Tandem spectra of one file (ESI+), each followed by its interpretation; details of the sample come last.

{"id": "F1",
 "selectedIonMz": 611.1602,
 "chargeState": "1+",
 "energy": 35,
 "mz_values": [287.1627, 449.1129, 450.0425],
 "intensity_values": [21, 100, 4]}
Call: Ion formula C27H31O16+; adduct and structure open. Retention time: 36.0 min.

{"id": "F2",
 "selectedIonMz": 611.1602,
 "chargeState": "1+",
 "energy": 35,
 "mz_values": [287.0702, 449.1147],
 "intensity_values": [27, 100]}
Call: Ion formula C27H31O16+; adduct and structure open. Retention time: 36.0 min.

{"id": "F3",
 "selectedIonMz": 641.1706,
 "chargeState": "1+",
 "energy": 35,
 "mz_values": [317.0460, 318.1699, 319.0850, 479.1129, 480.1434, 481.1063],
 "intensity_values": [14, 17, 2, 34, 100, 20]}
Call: Tentative composition C28H33O17+. A better scan would help confirm this. Confidence 0.69. Retention time: 36.4 min.
Peak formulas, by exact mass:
  480.1434 C26H24O9+•

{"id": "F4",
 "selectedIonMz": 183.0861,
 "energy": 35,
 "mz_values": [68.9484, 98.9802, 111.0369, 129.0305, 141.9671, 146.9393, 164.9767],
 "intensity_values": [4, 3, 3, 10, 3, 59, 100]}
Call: Tentative composition C6H15O6+. Some main peaks are unassigned, so the spectrum may be mixed. Retention time: 35.3 min.

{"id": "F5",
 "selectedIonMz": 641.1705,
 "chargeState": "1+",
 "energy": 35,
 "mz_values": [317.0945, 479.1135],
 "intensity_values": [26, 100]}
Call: Tentative composition C28H33O17+. A better scan would help confirm this. Some main peaks are unassigned, so the spectrum may be mixed. Retention time: 36.5 min.

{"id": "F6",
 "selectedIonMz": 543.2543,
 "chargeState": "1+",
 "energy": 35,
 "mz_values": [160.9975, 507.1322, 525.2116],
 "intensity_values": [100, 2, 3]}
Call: Ranked ion formulas (unconfirmed): C21H45NaO12P+ (68% of fragment height). Retention time: 35.6 min.

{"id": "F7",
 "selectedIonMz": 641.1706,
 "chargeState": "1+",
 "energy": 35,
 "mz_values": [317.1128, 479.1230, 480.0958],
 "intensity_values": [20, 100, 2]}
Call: Tentative composition C28H33O17+. Retention time: 36.4 min.

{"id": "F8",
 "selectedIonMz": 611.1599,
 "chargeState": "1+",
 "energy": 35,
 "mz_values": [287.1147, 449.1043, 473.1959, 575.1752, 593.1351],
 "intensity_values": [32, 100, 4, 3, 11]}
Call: Ion formula C27H31O16+; adduct and structure open. A better scan would help confirm this. Retention time: 35.3 min.

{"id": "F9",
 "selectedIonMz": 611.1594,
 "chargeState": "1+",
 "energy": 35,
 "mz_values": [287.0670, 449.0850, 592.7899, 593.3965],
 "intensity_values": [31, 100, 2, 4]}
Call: Ion formula C27H31O16+; adduct and structure open. A better scan would help confirm this. Confidence 0.97. Retention time: 35.4 min.
Peak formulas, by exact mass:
  449.0850 C24H17O9+

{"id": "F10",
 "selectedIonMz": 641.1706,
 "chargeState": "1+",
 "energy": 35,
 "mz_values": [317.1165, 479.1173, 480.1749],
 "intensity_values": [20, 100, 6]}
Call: Ion C28H33O17+, likely [M]+ of C28H33O17; structure open. Confidence 0.72. Retention time: 36.4 min.
Chance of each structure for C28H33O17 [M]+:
  Petunidin 3,5-O-diglucoside, COc1cc(-c2[o+]c3cc(O)cc(OC4OC(CO)C(O)C(O)C4O)c3cc2OC2OC(CO)C(O)C(O)C2O)cc(O)c1O, p=0.29
  COc1cc(-c2[o+]c3cc(OC4OC(CO)C(O)C(O)C4O)cc(O)c3cc2OC2OC(CO)C(O)C(O)C2O)cc(O)c1O, p=0.03
  none of these, p=0.68
Peak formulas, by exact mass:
  317.1165 C21H17O3+
  479.1173 C22H23O12+

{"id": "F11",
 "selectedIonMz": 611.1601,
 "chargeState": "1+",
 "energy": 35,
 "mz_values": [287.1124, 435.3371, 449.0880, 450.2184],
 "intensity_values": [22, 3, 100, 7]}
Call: Tentative composition C27H31O16+. Confidence 0.68. Retention time: 36.1 min.
Peak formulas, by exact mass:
  287.1124 C13H19O7+
  449.0880 C24H17O9+

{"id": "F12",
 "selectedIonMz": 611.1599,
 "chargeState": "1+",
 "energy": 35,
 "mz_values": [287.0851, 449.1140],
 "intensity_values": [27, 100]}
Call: Ion formula C27H31O16+; adduct and structure open. Retention time: 35.9 min.

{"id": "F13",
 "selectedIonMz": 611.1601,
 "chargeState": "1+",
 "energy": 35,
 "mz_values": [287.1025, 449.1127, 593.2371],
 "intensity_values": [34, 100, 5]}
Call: Ion formula C27H31O16+; adduct and structure open. A better scan would help confirm this. Retention time: 35.5 min.

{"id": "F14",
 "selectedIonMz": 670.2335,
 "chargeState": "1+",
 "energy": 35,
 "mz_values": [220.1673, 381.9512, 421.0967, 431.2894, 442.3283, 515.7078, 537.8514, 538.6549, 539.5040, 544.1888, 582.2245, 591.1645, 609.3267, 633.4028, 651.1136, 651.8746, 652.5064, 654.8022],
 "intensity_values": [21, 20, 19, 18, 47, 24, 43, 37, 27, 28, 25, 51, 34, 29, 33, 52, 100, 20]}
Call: Tentative composition C30H40NO16+. Some main peaks are unassigned, so the spectrum may be mixed. Retention time: 36.0 min.

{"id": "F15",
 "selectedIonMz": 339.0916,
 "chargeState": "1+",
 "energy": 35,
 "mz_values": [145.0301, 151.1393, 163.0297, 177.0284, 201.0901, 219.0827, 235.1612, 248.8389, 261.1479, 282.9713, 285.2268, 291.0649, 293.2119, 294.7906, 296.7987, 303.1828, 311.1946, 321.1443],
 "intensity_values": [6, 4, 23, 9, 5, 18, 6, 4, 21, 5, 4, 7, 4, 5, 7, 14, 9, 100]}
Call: Tentative composition C12H19O11+. A better scan would help confirm this. Some main peaks are unassigned, so the spectrum may be mixed. Retention time: 35.1 min.

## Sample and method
Listed for the study as a whole: Petroselinum crispum, blank sample
MS platform: LTQ-FT (Thermo Fisher Scientific)
Sample: treatment: cultivation shelf grown, 34S labeled; tissue: shoot; cultivar: Paramount; organism: Petroselinum crispum
Study: LC-MS analysis of parsley
